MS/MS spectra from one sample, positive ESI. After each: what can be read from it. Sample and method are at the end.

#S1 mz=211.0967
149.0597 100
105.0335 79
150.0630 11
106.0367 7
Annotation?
[M+H]+ of C11H14O4; a weak lead is 2-(2-Hydroxyethoxy)ethyl benzoate, O=C(OCCOCCO)c1ccccc1 or something close to it. Likely class: Benzene and substituted derivatives. RT = 146 s.
Assigned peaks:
149.0597 C9H9O2+
105.0335 C7H5O+
Possible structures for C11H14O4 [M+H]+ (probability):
2-(2-Hydroxyethoxy)ethyl benzoate, O=C(OCCOCCO)c1ccccc1 (44%)
other (56%)

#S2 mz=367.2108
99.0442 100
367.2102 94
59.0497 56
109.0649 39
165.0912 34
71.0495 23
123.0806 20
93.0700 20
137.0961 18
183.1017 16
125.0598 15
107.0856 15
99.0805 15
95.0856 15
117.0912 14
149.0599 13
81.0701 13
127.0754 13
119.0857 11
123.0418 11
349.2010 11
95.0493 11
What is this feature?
Likely formula C20H30O6 ([M+H]+, ion C20H31O6+). A better scan would help confirm this. RT = 162 s.
Assigned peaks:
367.2102 precursor
349.2010 C20H29O5+
183.1017 C10H15O3+
165.0912 C10H13O2+
149.0599 C9H9O2+
137.0961 C9H13O+
127.0754 C7H11O2+
125.0598 C7H9O2+
123.0806 C8H11O+
119.0857 C9H11+
117.0912 C6H13O2+
109.0649 C7H9O+
107.0856 C8H11+
99.0805 C6H11O+
99.0442 C5H7O2+
95.0856 C7H11+
95.0493 C6H7O+
93.0700 C7H9+
81.0701 C6H9+
71.0495 C4H7O+
59.0497 C3H7O+

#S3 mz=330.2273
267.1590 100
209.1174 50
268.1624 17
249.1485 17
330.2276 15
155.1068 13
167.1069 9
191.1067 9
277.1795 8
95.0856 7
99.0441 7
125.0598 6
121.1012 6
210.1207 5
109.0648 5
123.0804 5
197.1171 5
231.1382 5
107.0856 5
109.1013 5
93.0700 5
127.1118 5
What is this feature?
Likely formula C17H28O5 ([M+NH4]+, ion C17H32NO5+). RT = 139 s.
Assigned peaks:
330.2276 precursor
277.1795 C17H25O3+
267.1590 C15H23O4+
249.1485 C15H21O3+
231.1382 C15H19O2+
197.1171 C11H17O3+
167.1069 C10H15O2+
155.1068 C9H15O2+
127.1118 C8H15O+
125.0598 C7H9O2+
123.0804 C8H11O+
121.1012 C9H13+
109.1013 C8H13+
109.0648 C7H9O+
107.0856 C8H11+
99.0441 C5H7O2+
95.0856 C7H11+
93.0700 C7H9+
Possible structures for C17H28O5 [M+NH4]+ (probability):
Arteether, CCOC1OC2OC3(C)CCC4C(C)CCC(C1C)C24OO3 (22%)
other (78%)

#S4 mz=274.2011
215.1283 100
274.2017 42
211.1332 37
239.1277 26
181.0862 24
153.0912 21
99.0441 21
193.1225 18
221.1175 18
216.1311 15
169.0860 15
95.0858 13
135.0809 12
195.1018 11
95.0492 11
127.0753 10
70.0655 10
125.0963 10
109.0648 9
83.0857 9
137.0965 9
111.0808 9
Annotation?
Likely formula C14H28NO4 ([M]+, ion C14H28NO4+). RT = 117 s.
Assigned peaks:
274.2017 precursor
215.1283 C11H19O4+
211.1332 C12H19O3+
193.1225 C12H17O2+
137.0965 C9H13O+
135.0809 C9H11O+
127.0753 C7H11O2+
125.0963 C8H13O+
111.0808 C7H11O+
109.0648 C7H9O+
99.0441 C5H7O2+
95.0858 C7H11+
95.0492 C6H7O+
83.0857 C6H11+
70.0655 C4H8N+
Possible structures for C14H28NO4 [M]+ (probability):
2-(8-carboxyoctanoyloxy)ethyl-trimethylazanium, C[N+](C)(C)CCOC(=O)CCCCCCCC(=O)O (in silico) (11%)
other (89%)

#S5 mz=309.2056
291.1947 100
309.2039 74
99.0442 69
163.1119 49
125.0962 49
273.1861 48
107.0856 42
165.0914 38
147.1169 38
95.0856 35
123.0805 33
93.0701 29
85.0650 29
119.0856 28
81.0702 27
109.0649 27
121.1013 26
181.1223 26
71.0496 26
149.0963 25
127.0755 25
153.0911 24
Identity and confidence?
Precursor loses H2O to 291.1947. By mass alone: 147.1169 C11H15+, 121.1013 C9H13+, 119.0856 C9H11+, 107.0856 C8H11+, 95.0856 C7H11+, 93.0701 C7H9+, 81.0702 C6H9+, 71.0496 C4H7O+. RT = 173 s

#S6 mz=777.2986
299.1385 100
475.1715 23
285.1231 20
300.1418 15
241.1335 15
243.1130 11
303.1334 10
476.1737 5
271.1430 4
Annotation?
Likely formula C39H44N4O13 ([M+H]+, ion C39H45N4O13+). Likely class: Tetrapyrroles and derivatives. RT = 164 s.
Assigned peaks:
475.1715 C23H27N2O9+
303.1334 C16H19N2O4+
299.1385 C17H19N2O3+
285.1231 C16H17N2O3+
271.1430 C16H19N2O2+
243.1130 C14H15N2O2+
241.1335 C15H17N2O+

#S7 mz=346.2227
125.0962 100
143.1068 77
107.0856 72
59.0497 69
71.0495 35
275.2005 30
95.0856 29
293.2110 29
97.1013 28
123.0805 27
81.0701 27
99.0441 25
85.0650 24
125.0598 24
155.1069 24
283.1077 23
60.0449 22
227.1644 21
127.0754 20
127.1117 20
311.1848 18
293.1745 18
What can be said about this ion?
Best ion formula, uncertain: C17H32NO6+. RT = 151 s.
Assigned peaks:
311.1848 C17H27O5+
293.1745 C17H25O4+
227.1644 C13H23O3+
155.1069 C9H15O2+
143.1068 C8H15O2+
127.1117 C8H15O+
127.0754 C7H11O2+
125.0962 C8H13O+
125.0598 C7H9O2+
123.0805 C8H11O+
107.0856 C8H11+
99.0441 C5H7O2+
97.1013 C7H13+
95.0856 C7H11+
85.0650 C5H9O+
81.0701 C6H9+
71.0495 C4H7O+
59.0497 C3H7O+

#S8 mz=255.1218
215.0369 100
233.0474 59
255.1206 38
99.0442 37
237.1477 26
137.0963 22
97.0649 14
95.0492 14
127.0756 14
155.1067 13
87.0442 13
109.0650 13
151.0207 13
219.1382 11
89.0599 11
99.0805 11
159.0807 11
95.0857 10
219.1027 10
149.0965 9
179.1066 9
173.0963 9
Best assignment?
Composition C13H19O5+; not identified further. Another ion of the same compound would help confirm this. RT = 125 s

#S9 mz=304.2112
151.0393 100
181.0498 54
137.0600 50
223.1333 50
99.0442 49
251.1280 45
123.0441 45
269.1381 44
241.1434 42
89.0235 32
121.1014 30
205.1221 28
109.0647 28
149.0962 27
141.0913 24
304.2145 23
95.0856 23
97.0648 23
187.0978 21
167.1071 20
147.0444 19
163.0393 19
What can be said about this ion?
Best ion formula, uncertain: C15H30NO5+. Another ion of the same compound would help confirm this. RT = 118 s.
Assigned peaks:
304.2145 precursor
241.1434 C13H21O4+
223.1333 C13H19O3+
205.1221 C13H17O2+
187.0978 C9H15O4+
167.1071 C10H15O2+
151.0393 C8H7O3+
149.0962 C10H13O+
147.0444 C9H7O2+
141.0913 C8H13O2+
137.0600 C8H9O2+
123.0441 C7H7O2+
121.1014 C9H13+
109.0647 C7H9O+
99.0442 C5H7O2+
97.0648 C6H9O+
95.0856 C7H11+
89.0235 C3H5O3+

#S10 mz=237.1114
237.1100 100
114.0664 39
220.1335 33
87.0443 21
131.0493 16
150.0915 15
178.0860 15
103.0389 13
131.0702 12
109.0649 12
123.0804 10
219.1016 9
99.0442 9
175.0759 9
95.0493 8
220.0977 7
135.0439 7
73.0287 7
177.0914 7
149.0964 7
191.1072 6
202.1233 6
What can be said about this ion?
Precursor loses H2O to 219.1016, CH2O2 to 191.1072, C2H4O2 to 177.0914. By mass alone: 103.0389 C4H7O3+, 87.0443 C4H7O2+, 73.0287 C3H5O2+. RT = 111 s

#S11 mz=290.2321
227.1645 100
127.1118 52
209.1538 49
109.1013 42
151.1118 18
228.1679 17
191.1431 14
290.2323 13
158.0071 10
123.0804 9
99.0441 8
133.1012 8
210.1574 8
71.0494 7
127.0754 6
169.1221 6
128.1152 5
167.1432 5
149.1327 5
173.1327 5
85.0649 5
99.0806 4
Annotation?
Likely formula C15H28O4 ([M+NH4]+, ion C15H32NO4+). RT = 130 s.
Assigned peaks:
290.2323 precursor
227.1645 C13H23O3+
209.1538 C13H21O2+
191.1431 C13H19O+
173.1327 C13H17+
151.1118 C10H15O+
149.1327 C11H17+
133.1012 C10H13+
127.1118 C8H15O+
127.0754 C7H11O2+
123.0804 C8H11O+
109.1013 C8H13+
99.0806 C6H11O+
99.0441 C5H7O2+
85.0649 C5H9O+
71.0494 C4H7O+

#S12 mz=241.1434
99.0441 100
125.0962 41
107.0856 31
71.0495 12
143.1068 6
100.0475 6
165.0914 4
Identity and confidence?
Likely formula C13H20O4 ([M+H]+, ion C13H21O4+). RT = 126 s.
Assigned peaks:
165.0914 C10H13O2+
143.1068 C8H15O2+
125.0962 C8H13O+
107.0856 C8H11+
99.0441 C5H7O2+
71.0495 C4H7O+
Possible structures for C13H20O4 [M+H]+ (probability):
6,6-dimethylundecane-2,5,7,10-tetrone, CC(=O)CCC(=O)C(C)(C)C(=O)CCC(C)=O (in silico) (13%)
tridecane-2,5,9,12-tetrone, CC(=O)CCC(=O)CCCC(=O)CCC(C)=O (8%)
CC12CCC3(OO1)C(C)(C)CCC(=O)C3(C)O2 (3%)
other (76%)

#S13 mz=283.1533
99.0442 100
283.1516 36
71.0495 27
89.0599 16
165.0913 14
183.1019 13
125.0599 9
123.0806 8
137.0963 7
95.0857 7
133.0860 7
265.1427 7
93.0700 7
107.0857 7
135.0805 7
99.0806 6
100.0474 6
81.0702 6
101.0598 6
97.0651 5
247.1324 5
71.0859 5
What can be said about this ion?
Best ion formula, uncertain: C15H23O5+. A better scan would help confirm this. RT = 137 s.
Assigned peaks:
283.1516 precursor
265.1427 C15H21O4+
247.1324 C15H19O3+
183.1019 C10H15O3+
165.0913 C10H13O2+
137.0963 C9H13O+
135.0805 C9H11O+
133.0860 C6H13O3+
125.0599 C7H9O2+
123.0806 C8H11O+
107.0857 C8H11+
101.0598 C5H9O2+
99.0806 C6H11O+
99.0442 C5H7O2+
97.0651 C6H9O+
95.0857 C7H11+
93.0700 C7H9+
89.0599 C4H9O2+
81.0702 C6H9+
71.0859 C5H11+
71.0495 C4H7O+

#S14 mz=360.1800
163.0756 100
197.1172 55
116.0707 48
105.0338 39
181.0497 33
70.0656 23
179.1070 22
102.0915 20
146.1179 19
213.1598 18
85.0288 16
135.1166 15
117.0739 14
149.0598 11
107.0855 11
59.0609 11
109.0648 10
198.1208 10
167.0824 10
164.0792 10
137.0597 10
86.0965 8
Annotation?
Best ion formula, uncertain: C20H26NO5+. RT = 111 s.
Assigned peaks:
197.1172 C11H17O3+
181.0497 C9H9O4+
179.1070 C11H15O2+
163.0756 C10H11O2+
149.0598 C9H9O2+
146.1179 C7H16NO2+
137.0597 C8H9O2+
135.1166 C10H15+
116.0707 C5H10NO2+
109.0648 C7H9O+
107.0855 C8H11+
105.0338 C7H5O+
102.0915 C5H12NO+
86.0965 C5H12N+
85.0288 C4H5O2+
70.0656 C4H8N+

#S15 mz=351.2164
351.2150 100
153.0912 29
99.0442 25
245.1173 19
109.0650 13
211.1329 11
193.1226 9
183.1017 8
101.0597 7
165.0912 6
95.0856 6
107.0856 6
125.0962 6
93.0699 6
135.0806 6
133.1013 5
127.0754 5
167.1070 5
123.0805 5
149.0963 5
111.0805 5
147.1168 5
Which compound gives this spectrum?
Composition C20H31O5+; not identified further. A better scan would help confirm this. RT = 158 s.
Assigned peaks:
351.2150 precursor
211.1329 C12H19O3+
193.1226 C12H17O2+
183.1017 C10H15O3+
167.1070 C10H15O2+
165.0912 C10H13O2+
153.0912 C9H13O2+
149.0963 C10H13O+
147.1168 C11H15+
135.0806 C9H11O+
133.1013 C10H13+
127.0754 C7H11O2+
125.0962 C8H13O+
123.0805 C8H11O+
111.0805 C7H11O+
109.0650 C7H9O+
107.0856 C8H11+
101.0597 C5H9O2+
99.0442 C5H7O2+
95.0856 C7H11+
93.0699 C7H9+

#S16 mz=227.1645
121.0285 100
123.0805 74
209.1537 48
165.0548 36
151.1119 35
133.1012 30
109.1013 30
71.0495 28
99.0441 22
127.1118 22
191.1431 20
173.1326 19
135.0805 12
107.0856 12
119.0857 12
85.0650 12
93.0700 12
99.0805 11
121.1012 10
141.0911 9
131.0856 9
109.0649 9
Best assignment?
Likely formula C13H22O3 ([M+H]+, ion C13H23O3+). RT = 122 s.
Assigned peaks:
209.1537 C13H21O2+
191.1431 C13H19O+
173.1326 C13H17+
151.1119 C10H15O+
141.0911 C8H13O2+
133.1012 C10H13+
131.0856 C10H11+
127.1118 C8H15O+
123.0805 C8H11O+
121.1012 C9H13+
119.0857 C9H11+
109.1013 C8H13+
109.0649 C7H9O+
107.0856 C8H11+
99.0805 C6H11O+
99.0441 C5H7O2+
93.0700 C7H9+
85.0650 C5H9O+
71.0495 C4H7O+

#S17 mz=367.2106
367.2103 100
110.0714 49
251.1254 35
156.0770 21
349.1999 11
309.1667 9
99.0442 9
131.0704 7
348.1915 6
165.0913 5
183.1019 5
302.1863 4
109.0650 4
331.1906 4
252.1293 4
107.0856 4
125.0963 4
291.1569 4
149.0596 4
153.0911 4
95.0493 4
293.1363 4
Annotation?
Composition C20H31O6+; not identified further. A better scan would help confirm this. RT = 151 s

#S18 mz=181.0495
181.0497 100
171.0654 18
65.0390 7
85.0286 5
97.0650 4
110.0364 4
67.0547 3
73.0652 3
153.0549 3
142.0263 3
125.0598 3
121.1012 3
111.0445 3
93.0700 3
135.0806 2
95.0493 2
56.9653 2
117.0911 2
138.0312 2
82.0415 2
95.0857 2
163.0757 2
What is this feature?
Composition C9H9O4+; not identified further. Possibly formed in the source. RT = 128 s.
Assigned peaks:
181.0497 precursor
153.0549 C8H9O3+
142.0263 C6H6O4+•
138.0312 C7H6O3+•
125.0598 C7H9O2+
111.0445 C6H7O2+
110.0364 C6H6O2+•
97.0650 C6H9O+
95.0493 C6H7O+
93.0700 C7H9+
85.0286 C4H5O2+
67.0547 C5H7+
65.0390 C5H5+

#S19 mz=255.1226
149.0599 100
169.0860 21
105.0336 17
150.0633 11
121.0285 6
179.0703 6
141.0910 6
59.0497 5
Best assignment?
Tentatively 2-[2-(2-hydroxyethoxy)ethoxy]ethyl benzoate, O=C(OCCOCCOCCO)c1ccccc1 (C13H18O5, [M+H]+). Likely class: Benzene and substituted derivatives. RT = 155 s.
Assigned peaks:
179.0703 C10H11O3+
169.0860 C9H13O3+
149.0599 C9H9O2+
141.0910 C8H13O2+
121.0285 C7H5O2+
105.0336 C7H5O+
59.0497 C3H7O+
Possible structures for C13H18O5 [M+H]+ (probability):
2-[2-(2-hydroxyethoxy)ethoxy]ethyl benzoate, O=C(OCCOCCOCCO)c1ccccc1 (62%)
other (38%)

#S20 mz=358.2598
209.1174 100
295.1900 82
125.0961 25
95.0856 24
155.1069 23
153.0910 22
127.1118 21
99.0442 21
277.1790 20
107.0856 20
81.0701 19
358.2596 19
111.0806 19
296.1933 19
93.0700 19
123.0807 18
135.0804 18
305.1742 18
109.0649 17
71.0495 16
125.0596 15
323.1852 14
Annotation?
Likely formula C19H32O5 ([M+NH4]+, ion C19H36NO5+). A better scan would help confirm this. RT = 167 s.
Assigned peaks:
358.2596 precursor
295.1900 C17H27O4+
277.1790 C17H25O3+
155.1069 C9H15O2+
153.0910 C9H13O2+
135.0804 C9H11O+
127.1118 C8H15O+
125.0961 C8H13O+
125.0596 C7H9O2+
123.0807 C8H11O+
111.0806 C7H11O+
109.0649 C7H9O+
107.0856 C8H11+
99.0442 C5H7O2+
95.0856 C7H11+
93.0700 C7H9+
81.0701 C6H9+
71.0495 C4H7O+

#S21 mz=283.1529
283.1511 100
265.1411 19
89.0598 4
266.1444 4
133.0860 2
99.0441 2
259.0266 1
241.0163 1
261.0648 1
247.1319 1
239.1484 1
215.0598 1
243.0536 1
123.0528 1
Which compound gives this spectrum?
By mass alone: 89.0598 C4H9O2+. Possible markers: 89.0598 (polyethylene glycol unit). Formula candidates: C13H24NaO5+ (62% of fragment height). RT = 112 s

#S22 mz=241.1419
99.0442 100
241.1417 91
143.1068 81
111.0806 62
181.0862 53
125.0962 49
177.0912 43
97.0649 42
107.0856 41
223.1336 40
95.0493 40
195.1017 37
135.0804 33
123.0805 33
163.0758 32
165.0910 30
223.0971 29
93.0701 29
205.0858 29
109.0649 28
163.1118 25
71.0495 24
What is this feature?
By mass alone: 107.0856 C8H11+, 93.0701 C7H9+, 71.0495 C4H7O+. RT = 111 s

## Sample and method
Source: Homo sapiens
Instrument: Q Exactive
Material: feces
Method: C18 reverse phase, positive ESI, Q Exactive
Time: day 6
Extract: ethanol-water (9:1)
MassIVE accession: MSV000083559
